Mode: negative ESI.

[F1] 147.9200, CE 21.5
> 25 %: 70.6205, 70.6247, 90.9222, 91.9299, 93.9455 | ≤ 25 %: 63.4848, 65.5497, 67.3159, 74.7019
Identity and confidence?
Likely inorganic or metal-containing ion. This scan alone may not settle the call. Retention time: 913 s.

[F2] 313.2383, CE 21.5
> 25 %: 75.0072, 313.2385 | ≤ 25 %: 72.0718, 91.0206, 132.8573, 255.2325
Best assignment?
Ion C18H33O4-, likely [M-H]- of C18H34O4; structure open. Some main peaks are unassigned, so the spectrum may be mixed. Retention time: 913 s.

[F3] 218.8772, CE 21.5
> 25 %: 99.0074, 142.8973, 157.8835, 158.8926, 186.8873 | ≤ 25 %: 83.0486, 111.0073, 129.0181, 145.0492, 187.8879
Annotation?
Likely inorganic or metal-containing ion. Retention time: 913 s.

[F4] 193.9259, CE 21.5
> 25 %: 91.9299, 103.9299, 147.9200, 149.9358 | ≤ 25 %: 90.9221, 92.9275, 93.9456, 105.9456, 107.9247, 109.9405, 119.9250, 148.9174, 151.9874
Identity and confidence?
Likely inorganic or metal-containing ion. Retention time: 914 s.

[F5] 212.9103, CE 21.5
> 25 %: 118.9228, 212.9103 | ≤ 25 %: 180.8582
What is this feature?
Likely inorganic or metal-containing ion. Retention time: 914 s.

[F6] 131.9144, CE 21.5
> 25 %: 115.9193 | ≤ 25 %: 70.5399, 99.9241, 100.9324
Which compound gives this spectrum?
Likely inorganic or metal-containing ion. This scan alone may not settle the call. Retention time: 915 s.

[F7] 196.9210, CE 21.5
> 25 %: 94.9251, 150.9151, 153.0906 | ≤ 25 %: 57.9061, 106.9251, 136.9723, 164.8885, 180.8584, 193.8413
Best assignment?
Likely inorganic or metal-containing ion. Retention time: 915 s.

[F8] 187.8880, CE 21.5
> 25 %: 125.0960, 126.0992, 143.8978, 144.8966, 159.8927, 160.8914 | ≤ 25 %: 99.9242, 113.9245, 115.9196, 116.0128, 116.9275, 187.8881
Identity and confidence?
Likely inorganic or metal-containing ion. Retention time: 915 s.

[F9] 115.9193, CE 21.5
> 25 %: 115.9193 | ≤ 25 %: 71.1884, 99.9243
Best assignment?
Likely inorganic or metal-containing ion. This scan alone may not settle the call. Retention time: 915 s.

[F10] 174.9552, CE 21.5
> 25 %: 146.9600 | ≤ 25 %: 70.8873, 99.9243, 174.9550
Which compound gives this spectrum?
Likely inorganic or metal-containing ion. This scan alone may not settle the call. Retention time: 917 s.

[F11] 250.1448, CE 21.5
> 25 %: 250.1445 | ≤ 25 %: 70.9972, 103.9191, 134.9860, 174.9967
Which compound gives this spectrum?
Likely inorganic or metal-containing ion. This scan alone may not settle the call. Retention time: 918 s.

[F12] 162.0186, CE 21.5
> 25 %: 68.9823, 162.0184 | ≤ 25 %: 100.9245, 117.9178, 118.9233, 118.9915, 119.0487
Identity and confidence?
Likely inorganic or metal-containing ion. Retention time: 918 s.

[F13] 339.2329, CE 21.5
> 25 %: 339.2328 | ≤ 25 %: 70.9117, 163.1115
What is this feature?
Ion formula C23H31O2-; adduct and structure open. This scan alone may not settle the call. Retention time: 918 s.

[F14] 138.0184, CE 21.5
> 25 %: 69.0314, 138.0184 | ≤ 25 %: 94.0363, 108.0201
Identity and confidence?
Likely inorganic or metal-containing ion. This scan alone may not settle the call. Retention time: 920 s.

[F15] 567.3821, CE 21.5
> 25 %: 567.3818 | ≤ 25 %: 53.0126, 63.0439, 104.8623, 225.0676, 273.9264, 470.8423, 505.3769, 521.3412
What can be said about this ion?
Candidate ion formulas, none certain: C26H57N4O5P2- 0.20. Retention time: 920 s.

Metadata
Species: Solanum lycopersicum
Mass spectrometer: Thermo Q Exactive Plus Orbitrap
Method: C30 reversed phase, negative mode
Treatment: hypoxia (48 h waterlogging)
Material: roots
Strain: Moneymaker
Extract: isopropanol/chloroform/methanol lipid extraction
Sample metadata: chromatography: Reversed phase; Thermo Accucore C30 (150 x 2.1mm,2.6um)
Study: Hypoxia-driven dynamics of tomato root lipidome
